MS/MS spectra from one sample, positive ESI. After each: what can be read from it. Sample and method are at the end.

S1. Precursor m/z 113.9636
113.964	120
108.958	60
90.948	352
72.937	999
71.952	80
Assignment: Likely inorganic or metal-containing ion. Confidence 0.80. It comes off at 4.3 min.

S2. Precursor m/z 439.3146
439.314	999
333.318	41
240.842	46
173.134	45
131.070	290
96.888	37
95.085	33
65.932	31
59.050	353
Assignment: By mass alone: 131.070 C6H11O3+, 95.085 C7H11+, 59.050 C3H7O+. It comes off at 4.3 min.

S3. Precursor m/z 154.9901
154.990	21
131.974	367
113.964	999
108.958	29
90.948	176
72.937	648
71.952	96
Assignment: Likely inorganic or metal-containing ion. Confidence 0.80. It comes off at 4.3 min.

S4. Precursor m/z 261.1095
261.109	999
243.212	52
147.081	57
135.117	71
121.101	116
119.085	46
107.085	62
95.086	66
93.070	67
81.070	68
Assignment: Best ion formula, uncertain: C13H18NaO4+. Confidence 0.76. It comes off at 4.3 min.
Fragment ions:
m/z 81.070 C6H9+ (C7H9NaO4 lost)
m/z 93.070 C7H9+ (C6H9NaO4 lost)
m/z 95.086 C7H11+ (C6H7NaO4 lost)
m/z 107.085 C8H11+ (C5H7NaO4 lost)
m/z 119.085 C9H11+ (C4H7NaO4 lost)
m/z 121.101 C9H13+ (C4H5NaO4 lost)
m/z 135.117 C10H15+ (C3H3NaO4 lost)
m/z 147.081 C10H11O+ (C3H7NaO3 lost)
m/z 261.109 C13H18NaO4+ precursor

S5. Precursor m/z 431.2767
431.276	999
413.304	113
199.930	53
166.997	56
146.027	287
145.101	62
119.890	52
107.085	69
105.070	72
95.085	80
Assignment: Best ion formula, uncertain: C24H40NaO5+. A better scan would help confirm this. It comes off at 4.4 min.

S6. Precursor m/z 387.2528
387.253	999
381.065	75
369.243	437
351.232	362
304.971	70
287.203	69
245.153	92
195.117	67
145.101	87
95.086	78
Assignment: Neutral losses: H2O to 369.243, 2 H2O to 351.232. By mass alone: 145.101 C11H13+, 95.086 C7H11+. It comes off at 4.5 min.

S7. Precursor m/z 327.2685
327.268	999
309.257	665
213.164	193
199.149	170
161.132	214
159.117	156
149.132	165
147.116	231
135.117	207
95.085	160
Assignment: By mass alone: 161.132 C12H17+, 159.117 C12H15+, 149.132 C11H17+, 147.116 C11H15+, 135.117 C10H15+, 95.085 C7H11+. It comes off at 4.5 min.

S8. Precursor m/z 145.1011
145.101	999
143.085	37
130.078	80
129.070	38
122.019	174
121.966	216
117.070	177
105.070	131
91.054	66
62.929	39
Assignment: C11H13+; most likely C11H14O as [M+H-H2O]+. No structure assigned. A better scan would help confirm this. Confidence 0.73. It comes off at 4.5 min.
Fragment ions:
m/z 91.054 C7H7+ (C4H6 lost)
m/z 105.070 C8H9+ (C3H4 lost)
m/z 117.070 C9H9+ (C2H4 lost)
m/z 129.070 C10H9+ (CH4 lost)
m/z 130.078 C10H10+•
m/z 145.101 C11H13+ precursor

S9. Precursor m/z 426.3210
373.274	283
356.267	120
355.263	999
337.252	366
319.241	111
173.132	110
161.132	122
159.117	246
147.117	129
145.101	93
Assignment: [M+NH4]+ of C24H40O5, probably Muricholic acid, CC(CCC(=O)O)C1CCC2C3C(O)C(O)C4CC(O)CCC4(C)C3CCC12C. Class: Steroids and steroid derivatives. Confidence 0.73. It comes off at 4.5 min.
Fragment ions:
m/z 145.101 C11H13+
m/z 147.117 C11H15+
m/z 159.117 C12H15+
m/z 161.132 C12H17+
m/z 173.132 C13H17+
m/z 337.252 C24H33O+ (H11NO4 lost)
m/z 355.263 C24H35O2+ (H9NO3 lost)
m/z 373.274 C24H37O3+ (2 H2O + NH3 lost)
Chance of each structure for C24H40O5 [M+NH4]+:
Muricholic acid, CC(CCC(=O)O)C1CCC2C3C(O)C(O)C4CC(O)CCC4(C)C3CCC12C: 0.73
CC(CCC(=O)O)C1CCC2C3C(O)CC4CC(O)CCC4(C)C3C(O)CC12C: 0.05
not listed: 0.22

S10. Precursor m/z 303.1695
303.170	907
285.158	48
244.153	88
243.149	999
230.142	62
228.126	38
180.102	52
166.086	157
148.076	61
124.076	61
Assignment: [M+H]+ of C17H22N2O3; a weak lead is CCC1=C(C)C(=O)NC1=Cc1[nH]c(C)c(CCC(=O)O)c1C or something close to it. Confidence 0.52. It comes off at 4.5 min.
Fragment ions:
m/z 124.076 C7H10NO+ (C10H13NO2 lost)
m/z 148.076 C9H10NO+ (C8H13NO2 lost)
m/z 166.086 C9H12NO2+ (C8H11NO lost)
m/z 180.102 C10H14NO2+ (C7H9NO lost)
m/z 243.149 C15H19N2O+ (C2H4O2 lost)
m/z 303.170 C17H23N2O3+ precursor
Chance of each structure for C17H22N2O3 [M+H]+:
CCC1=C(C)C(=O)NC1=Cc1[nH]c(C)c(CCC(=O)O)c1C: 0.29
CCC1=C(CC)C(=Cc2[nH]cc(CCC(=O)O)c2C)NC1=O: 0.05
CCC1=C(C)C(=O)NC1=Cc1cc(C)c(CCCC(=O)O)[nH]1: 0.04
not listed: 0.62

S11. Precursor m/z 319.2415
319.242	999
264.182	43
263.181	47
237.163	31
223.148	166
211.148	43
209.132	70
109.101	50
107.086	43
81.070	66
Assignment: Best ion formula, uncertain: C24H31+. Confidence 0.84. It comes off at 4.6 min.
Fragment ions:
m/z 81.070 C6H9+
m/z 107.086 C8H11+
m/z 109.101 C8H13+
m/z 209.132 C16H17+ (C8H14 lost)
m/z 211.148 C16H19+ (C8H12 lost)
m/z 223.148 C17H19+ (C7H12 lost)
m/z 237.163 C18H21+ (C6H10 lost)
m/z 319.242 C24H31+ precursor

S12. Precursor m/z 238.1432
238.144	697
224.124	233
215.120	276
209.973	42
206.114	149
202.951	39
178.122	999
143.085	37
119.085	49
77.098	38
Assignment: C13H20NO3+; most likely C13H19NO3 as [M+H]+. No structure assigned. A better scan would help confirm this. Confidence 0.81. It comes off at 4.7 min.
Fragment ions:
m/z 119.085 C9H11+ (C4H9NO3 lost)
m/z 178.122 C11H16NO+ (C2H4O2 lost)
m/z 238.144 C13H20NO3+ precursor

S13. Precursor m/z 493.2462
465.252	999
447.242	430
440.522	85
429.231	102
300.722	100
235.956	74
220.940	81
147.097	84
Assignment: Neutral losses: CO to 465.252, CH2O2 to 447.242, CH2O2 + H2O to 429.231. It comes off at 4.7 min.

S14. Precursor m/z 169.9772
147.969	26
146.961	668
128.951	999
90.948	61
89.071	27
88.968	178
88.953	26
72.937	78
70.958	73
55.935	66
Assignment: Likely inorganic or metal-containing ion. Confidence 0.80. It comes off at 4.8 min.

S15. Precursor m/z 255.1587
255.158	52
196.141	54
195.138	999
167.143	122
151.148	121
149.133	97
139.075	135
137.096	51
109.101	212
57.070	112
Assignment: C14H23O4+; most likely C14H22O4 as [M+H]+. No structure assigned. Confidence 0.89. It comes off at 4.8 min.
Fragment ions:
m/z 57.070 C4H9+ (C10H14O4 lost)
m/z 109.101 C8H13+ (C6H10O4 lost)
m/z 137.096 C9H13O+ (C5H10O3 lost)
m/z 139.075 C8H11O2+ (C6H12O2 lost)
m/z 149.133 C11H17+ (C3H6O4 lost)
m/z 151.148 C11H19+ (C3H4O4 lost)
m/z 167.143 C11H19O+ (C3H4O3 lost)
m/z 195.138 C12H19O2+ (C2H4O2 lost)
m/z 255.158 C14H23O4+ precursor

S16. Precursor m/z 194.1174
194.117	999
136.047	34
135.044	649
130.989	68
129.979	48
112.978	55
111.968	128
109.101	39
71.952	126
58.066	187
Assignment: C11H16NO2+; most likely C11H16NO2 as [M]+. No structure assigned. Confidence 0.79. It comes off at 4.8 min.
Fragment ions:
m/z 58.066 C3H8N+ (C8H8O2 lost)
m/z 109.101 C8H13+ (C3H3NO2 lost)
m/z 135.044 C8H7O2+ (C3H9N lost)
m/z 194.117 C11H16NO2+ precursor
Chance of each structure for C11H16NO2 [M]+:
(4-carboxyphenyl)methyl-trimethylazanium, C[N+](C)(C)Cc1ccc(C(=O)O)cc1: 0.48
(3-carboxyphenyl)methyl-trimethylazanium, C[N+](C)(C)Cc1cccc(C(=O)O)c1: 0.03
not listed: 0.49

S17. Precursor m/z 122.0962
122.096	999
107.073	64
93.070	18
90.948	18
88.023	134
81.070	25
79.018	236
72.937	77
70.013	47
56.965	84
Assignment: C8H12N+; most likely C8H11N as [M+H]+. No structure assigned. It comes off at 4.8 min.

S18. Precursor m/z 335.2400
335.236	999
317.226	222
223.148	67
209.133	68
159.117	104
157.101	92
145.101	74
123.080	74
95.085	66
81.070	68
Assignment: By mass alone: 159.117 C12H15+, 145.101 C11H13+, 123.080 C8H11O+, 95.085 C7H11+, 81.070 C6H9+. It comes off at 4.9 min.

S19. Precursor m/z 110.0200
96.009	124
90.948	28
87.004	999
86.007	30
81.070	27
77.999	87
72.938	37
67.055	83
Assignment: Reads as magnesium adduct ion (MgC2H4N3O+). A better scan would help confirm this. Confidence 0.90. It comes off at 4.9 min.

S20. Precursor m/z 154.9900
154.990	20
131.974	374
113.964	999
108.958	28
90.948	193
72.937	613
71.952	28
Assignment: Likely inorganic or metal-containing ion. Confidence 0.80. It comes off at 4.9 min.

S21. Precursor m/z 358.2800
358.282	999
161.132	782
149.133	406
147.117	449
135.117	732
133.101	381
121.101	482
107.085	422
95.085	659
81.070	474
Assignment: By mass alone: 149.133 C11H17+, 147.117 C11H15+, 135.117 C10H15+, 133.101 C10H13+, 121.101 C9H13+, 107.085 C8H11+, 95.085 C7H11+, 81.070 C6H9+. It comes off at 5.0 min.

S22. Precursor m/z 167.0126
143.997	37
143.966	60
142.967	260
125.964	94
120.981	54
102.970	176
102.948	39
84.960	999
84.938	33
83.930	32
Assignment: Likely inorganic or metal-containing ion. Confidence 0.80. It comes off at 5.0 min.

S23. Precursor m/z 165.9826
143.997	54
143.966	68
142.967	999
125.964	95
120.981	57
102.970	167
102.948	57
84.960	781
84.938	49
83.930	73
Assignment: Likely inorganic or metal-containing ion. Confidence 0.80. It comes off at 5.0 min.

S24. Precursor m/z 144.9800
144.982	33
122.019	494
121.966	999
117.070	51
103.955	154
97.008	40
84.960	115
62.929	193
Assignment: Likely inorganic or metal-containing ion. Confidence 0.80. It comes off at 5.1 min.

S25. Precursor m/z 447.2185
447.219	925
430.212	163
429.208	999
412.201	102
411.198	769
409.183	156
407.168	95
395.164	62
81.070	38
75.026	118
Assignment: Neutral losses: H2O to 429.208, 2 H2O to 411.198. Tentative formulas, best first: C19H36NaO10+ (54% of fragment height); C25H35O5S+ (60% of fragment height). It comes off at 5.1 min.

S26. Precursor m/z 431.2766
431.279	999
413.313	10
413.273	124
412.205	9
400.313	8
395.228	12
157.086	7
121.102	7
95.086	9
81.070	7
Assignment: By mass alone: 157.086 C8H13O3+, 95.086 C7H11+. It comes off at 5.1 min.

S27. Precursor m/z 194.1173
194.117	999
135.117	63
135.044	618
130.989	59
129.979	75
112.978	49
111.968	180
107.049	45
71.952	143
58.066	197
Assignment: C11H16NO2+; most likely C11H16NO2 as [M]+. No structure assigned. Confidence 0.80. It comes off at 5.2 min.
Fragment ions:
m/z 58.066 C3H8N+ (C8H8O2 lost)
m/z 107.049 C7H7O+ (C4H9NO lost)
m/z 135.044 C8H7O2+ (C3H9N lost)
m/z 135.117 C10H15+ (CHNO2 lost)
m/z 194.117 C11H16NO2+ precursor
Chance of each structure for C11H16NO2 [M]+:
(4-carboxyphenyl)methyl-trimethylazanium, C[N+](C)(C)Cc1ccc(C(=O)O)cc1: 0.48
(3-carboxyphenyl)methyl-trimethylazanium, C[N+](C)(C)Cc1cccc(C(=O)O)c1: 0.03
not listed: 0.49

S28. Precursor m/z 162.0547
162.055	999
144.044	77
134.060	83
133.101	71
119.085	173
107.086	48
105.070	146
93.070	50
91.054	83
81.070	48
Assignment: C9H8NO2+; most likely C9H7NO2 as [M+H]+. No structure assigned. It comes off at 5.2 min.

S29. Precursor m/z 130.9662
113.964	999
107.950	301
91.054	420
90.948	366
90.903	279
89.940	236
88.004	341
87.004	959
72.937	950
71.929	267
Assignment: Likely inorganic or metal-containing ion. Confidence 0.80. It comes off at 5.3 min.

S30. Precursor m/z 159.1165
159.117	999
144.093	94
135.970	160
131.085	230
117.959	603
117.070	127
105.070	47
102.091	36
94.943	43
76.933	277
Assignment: Composition C12H15+; not identified further. A better scan would help confirm this. It comes off at 5.3 min.

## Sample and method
Sample origin: Rattus norvegicus
MS platform: Q Exactive
Study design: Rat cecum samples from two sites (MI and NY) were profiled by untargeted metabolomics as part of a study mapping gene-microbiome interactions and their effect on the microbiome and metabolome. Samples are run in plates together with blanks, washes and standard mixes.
Setting: site NY
Method: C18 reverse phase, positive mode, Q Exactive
Extract: 50% MeOH
Material: cecum
Data set: CMI - SEED - Cecum Metabolomics
